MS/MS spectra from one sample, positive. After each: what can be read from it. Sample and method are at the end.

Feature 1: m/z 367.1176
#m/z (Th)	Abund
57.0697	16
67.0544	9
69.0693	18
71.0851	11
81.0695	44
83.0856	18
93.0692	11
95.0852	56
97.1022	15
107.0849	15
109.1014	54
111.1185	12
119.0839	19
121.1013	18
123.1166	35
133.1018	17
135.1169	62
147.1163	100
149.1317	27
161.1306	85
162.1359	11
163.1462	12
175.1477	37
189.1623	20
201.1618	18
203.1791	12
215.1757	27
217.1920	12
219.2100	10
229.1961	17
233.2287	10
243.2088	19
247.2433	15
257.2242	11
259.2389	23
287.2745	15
Fragments with one fitting formula: 149.1317 C11H17+, 147.1163 C11H15+, 135.1169 C10H15+, 123.1166 C9H15+, 121.1013 C9H13+, 109.1014 C8H13+, 95.0852 C7H11+, 81.0695 C6H9+. No confident formula. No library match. RT = 646 s

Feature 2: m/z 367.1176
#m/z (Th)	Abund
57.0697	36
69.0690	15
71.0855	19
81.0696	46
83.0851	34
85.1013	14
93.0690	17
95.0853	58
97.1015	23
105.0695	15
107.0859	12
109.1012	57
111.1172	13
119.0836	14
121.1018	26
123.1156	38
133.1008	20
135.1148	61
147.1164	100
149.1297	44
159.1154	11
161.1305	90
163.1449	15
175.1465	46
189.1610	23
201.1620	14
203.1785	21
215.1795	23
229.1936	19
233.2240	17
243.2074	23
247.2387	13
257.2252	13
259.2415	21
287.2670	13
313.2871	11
Fragments with one fitting formula: 147.1164 C11H15+, 121.1018 C9H13+, 109.1012 C8H13+, 97.1015 C7H13+, 95.0853 C7H11+, 83.0851 C6H11+, 81.0696 C6H9+, 57.0697 C4H9+. No confident formula. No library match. RT = 650 s

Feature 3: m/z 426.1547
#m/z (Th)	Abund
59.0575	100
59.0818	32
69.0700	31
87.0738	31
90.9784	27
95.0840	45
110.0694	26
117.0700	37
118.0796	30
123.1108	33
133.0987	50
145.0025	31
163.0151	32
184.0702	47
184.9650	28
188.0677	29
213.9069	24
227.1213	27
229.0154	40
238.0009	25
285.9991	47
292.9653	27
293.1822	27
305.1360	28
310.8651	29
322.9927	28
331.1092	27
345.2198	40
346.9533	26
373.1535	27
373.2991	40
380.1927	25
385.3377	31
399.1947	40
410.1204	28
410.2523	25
Fragments with one fitting formula: 117.0700 C9H9+, 69.0700 C5H9+. No confident formula. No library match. RT = 652 s

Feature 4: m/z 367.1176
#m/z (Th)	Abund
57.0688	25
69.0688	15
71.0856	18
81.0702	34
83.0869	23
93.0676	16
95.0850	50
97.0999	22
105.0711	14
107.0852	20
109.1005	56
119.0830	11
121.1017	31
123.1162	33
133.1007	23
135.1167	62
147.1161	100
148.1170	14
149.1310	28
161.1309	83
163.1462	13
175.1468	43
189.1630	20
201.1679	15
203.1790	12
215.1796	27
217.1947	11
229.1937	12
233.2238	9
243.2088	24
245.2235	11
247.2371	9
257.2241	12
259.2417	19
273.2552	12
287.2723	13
Fragments with one fitting formula: 147.1161 C11H15+, 135.1167 C10H15+, 123.1162 C9H15+, 121.1017 C9H13+, 109.1005 C8H13+, 95.0850 C7H11+, 81.0702 C6H9+, 57.0688 C4H9+. No confident formula. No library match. RT = 653 s

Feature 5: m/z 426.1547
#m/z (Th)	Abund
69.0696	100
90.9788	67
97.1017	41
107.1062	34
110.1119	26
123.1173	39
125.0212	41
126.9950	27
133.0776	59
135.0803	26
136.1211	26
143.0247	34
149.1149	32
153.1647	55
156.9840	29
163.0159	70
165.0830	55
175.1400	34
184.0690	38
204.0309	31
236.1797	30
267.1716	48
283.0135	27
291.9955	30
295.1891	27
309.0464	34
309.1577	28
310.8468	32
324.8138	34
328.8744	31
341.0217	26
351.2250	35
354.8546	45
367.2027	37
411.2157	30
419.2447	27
Fragments with one fitting formula: 135.0803 C9H11O+, 123.1173 C9H15+, 97.1017 C7H13+, 69.0696 C5H9+. No confident formula. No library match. RT = 656 s

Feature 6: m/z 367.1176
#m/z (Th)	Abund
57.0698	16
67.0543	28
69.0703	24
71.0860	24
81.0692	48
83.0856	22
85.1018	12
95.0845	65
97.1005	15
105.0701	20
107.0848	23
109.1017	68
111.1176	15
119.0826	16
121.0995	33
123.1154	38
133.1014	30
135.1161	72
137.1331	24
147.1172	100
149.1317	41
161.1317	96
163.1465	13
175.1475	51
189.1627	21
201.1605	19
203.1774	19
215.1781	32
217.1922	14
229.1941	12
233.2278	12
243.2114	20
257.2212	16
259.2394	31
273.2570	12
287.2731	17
Fragments with one fitting formula: 161.1317 C12H17+, 149.1317 C11H17+, 147.1172 C11H15+, 135.1161 C10H15+, 133.1014 C10H13+, 109.1017 C8H13+, 95.0845 C7H11+, 81.0692 C6H9+. Ranked ion formulas (unconfirmed): C21H19O6+ (78% of fragment height). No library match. RT = 657 s

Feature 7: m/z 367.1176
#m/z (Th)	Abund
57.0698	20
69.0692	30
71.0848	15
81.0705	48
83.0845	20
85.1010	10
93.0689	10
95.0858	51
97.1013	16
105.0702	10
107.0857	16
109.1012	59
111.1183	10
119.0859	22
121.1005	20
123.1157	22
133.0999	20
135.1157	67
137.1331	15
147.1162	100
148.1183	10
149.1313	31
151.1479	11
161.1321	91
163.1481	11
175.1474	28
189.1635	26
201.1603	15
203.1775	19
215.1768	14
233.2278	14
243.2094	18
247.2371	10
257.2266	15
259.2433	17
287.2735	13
Fragments with one fitting formula: 161.1321 C12H17+, 149.1313 C11H17+, 147.1162 C11H15+, 135.1157 C10H15+, 109.1012 C8H13+, 95.0858 C7H11+, 81.0705 C6H9+, 69.0692 C5H9+. Ranked ion formulas (unconfirmed): C21H19O6+ (84% of fragment height). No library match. RT = 660 s

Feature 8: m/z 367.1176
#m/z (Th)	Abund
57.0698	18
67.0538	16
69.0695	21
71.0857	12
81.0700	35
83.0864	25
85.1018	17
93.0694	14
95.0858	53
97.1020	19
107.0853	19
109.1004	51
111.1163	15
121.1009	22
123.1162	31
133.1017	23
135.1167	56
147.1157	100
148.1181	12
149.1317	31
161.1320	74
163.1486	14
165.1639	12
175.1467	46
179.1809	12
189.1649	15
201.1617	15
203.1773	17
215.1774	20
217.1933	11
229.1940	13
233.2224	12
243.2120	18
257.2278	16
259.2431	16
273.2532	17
Fragments with one fitting formula: 161.1320 C12H17+, 149.1317 C11H17+, 147.1157 C11H15+, 135.1167 C10H15+, 123.1162 C9H15+, 109.1004 C8H13+, 95.0858 C7H11+, 81.0700 C6H9+. Ranked ion formulas (unconfirmed): C21H19O6+ (80% of fragment height). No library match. RT = 664 s

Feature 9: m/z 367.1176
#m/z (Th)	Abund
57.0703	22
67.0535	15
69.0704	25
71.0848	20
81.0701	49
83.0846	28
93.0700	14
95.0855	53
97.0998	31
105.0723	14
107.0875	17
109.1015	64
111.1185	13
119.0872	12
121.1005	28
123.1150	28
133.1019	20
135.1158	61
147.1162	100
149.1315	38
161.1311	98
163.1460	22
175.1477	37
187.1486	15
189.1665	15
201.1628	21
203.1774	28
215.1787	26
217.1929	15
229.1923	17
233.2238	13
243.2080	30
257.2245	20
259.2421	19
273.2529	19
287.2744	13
Fragments with one fitting formula: 149.1315 C11H17+, 147.1162 C11H15+, 135.1158 C10H15+, 121.1005 C9H13+, 109.1015 C8H13+, 95.0855 C7H11+, 83.0846 C6H11+, 81.0701 C6H9+. No confident formula. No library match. RT = 667 s

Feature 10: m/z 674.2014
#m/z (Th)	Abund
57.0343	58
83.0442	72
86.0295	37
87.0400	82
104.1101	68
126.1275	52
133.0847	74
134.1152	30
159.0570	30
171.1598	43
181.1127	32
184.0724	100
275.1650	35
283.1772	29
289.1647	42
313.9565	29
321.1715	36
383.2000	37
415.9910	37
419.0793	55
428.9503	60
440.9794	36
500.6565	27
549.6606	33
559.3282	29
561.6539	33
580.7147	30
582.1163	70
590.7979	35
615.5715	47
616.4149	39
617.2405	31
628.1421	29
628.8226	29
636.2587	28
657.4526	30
Fragments with one fitting formula: 126.1275 C8H16N+, 57.0343 C3H5O+. No confident formula. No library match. RT = 672 s

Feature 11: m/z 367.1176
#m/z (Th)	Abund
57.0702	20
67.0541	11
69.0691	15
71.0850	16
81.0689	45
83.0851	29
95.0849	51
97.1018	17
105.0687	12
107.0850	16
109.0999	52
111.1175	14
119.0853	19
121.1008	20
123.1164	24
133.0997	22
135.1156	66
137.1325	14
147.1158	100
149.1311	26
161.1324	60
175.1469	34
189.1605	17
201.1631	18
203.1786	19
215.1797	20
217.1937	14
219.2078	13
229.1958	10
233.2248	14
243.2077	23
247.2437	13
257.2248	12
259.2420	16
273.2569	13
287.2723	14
Fragments with one fitting formula: 161.1324 C12H17+, 147.1158 C11H15+, 123.1164 C9H15+, 121.1008 C9H13+, 95.0849 C7H11+, 83.0851 C6H11+, 81.0689 C6H9+, 57.0702 C4H9+. Ranked ion formulas (unconfirmed): C21H19O6+ (76% of fragment height). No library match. RT = 674 s

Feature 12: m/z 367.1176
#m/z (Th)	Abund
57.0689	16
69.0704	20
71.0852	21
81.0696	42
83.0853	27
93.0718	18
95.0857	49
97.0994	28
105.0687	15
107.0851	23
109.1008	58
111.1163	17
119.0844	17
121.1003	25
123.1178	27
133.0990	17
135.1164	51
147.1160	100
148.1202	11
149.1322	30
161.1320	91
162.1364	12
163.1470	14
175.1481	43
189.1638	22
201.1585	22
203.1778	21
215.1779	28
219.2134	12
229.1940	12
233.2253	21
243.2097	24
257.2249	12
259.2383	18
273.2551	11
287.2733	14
Fragments with one fitting formula: 161.1320 C12H17+, 149.1322 C11H17+, 147.1160 C11H15+, 135.1164 C10H15+, 109.1008 C8H13+, 95.0857 C7H11+, 83.0853 C6H11+, 81.0696 C6H9+. Ranked ion formulas (unconfirmed): C21H19O6+ (67% of fragment height). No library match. RT = 678 s

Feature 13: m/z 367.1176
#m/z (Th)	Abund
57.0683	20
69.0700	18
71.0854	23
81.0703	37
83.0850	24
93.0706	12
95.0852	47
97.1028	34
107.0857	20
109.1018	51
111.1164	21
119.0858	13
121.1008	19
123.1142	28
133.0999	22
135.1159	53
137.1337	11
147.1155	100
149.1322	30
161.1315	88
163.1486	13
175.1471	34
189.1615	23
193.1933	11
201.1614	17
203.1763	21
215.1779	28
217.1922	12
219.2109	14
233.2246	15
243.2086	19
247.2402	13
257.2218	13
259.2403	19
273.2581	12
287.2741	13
Fragments with one fitting formula: 161.1315 C12H17+, 149.1322 C11H17+, 135.1159 C10H15+, 109.1018 C8H13+, 95.0852 C7H11+, 83.0850 C6H11+, 81.0703 C6H9+, 71.0854 C5H11+. Ranked ion formulas (unconfirmed): C21H19O6+ (70% of fragment height). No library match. RT = 681 s

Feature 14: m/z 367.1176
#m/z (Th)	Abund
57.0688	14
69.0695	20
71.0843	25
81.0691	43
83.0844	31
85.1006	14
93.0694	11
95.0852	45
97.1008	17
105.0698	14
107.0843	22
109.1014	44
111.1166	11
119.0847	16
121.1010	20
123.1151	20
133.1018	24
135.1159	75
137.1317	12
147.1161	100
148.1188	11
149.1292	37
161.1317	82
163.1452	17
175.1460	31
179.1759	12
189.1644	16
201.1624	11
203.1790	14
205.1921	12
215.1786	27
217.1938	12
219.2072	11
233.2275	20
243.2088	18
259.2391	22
Fragments with one fitting formula: 161.1317 C12H17+, 147.1161 C11H15+, 135.1159 C10H15+, 109.1014 C8H13+, 95.0852 C7H11+, 83.0844 C6H11+, 81.0691 C6H9+, 71.0843 C5H11+. Ranked ion formulas (unconfirmed): C21H19O6+ (70% of fragment height). The first would be C21H18O6 as [M+H]+. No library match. RT = 685 s

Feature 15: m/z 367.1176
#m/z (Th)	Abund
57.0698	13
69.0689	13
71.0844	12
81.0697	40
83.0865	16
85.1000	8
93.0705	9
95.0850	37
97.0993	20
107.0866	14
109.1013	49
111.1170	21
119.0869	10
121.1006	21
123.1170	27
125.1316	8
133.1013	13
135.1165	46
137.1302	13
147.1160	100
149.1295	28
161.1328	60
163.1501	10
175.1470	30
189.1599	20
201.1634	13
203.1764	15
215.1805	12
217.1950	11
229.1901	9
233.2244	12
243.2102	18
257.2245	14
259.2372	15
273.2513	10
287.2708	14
Fragments with one fitting formula: 161.1328 C12H17+, 147.1160 C11H15+, 135.1165 C10H15+, 123.1170 C9H15+, 121.1006 C9H13+, 109.1013 C8H13+, 95.0850 C7H11+, 81.0697 C6H9+. Ranked ion formulas (unconfirmed): C21H19O6+ (61% of fragment height). The first would be C21H18O6 as [M+H]+. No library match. RT = 688 s

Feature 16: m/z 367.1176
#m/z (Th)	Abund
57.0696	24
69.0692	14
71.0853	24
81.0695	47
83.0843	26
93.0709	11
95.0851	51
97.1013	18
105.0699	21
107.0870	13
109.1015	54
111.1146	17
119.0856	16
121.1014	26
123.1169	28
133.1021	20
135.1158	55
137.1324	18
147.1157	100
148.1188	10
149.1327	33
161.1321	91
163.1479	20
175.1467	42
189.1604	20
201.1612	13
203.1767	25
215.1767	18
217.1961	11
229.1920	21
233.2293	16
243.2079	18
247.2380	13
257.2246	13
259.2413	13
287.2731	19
Fragments with one fitting formula: 161.1321 C12H17+, 149.1327 C11H17+, 147.1157 C11H15+, 135.1158 C10H15+, 123.1169 C9H15+, 109.1015 C8H13+, 95.0851 C7H11+, 81.0695 C6H9+. Ranked ion formulas (unconfirmed): C21H19O6+ (76% of fragment height). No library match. RT = 692 s

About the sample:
Source: Homo sapiens
Mass spectrometer: 6520 Quadrupole Time-of-Flight LC/MS
Study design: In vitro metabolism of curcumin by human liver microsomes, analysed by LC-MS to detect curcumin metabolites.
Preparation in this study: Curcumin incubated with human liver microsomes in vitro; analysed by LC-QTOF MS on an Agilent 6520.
Treatment: curcumin
Setting: in vitro incubation
Material: human liver microsomes
Project: curcumin metabolite by human liver microsomes in vitro
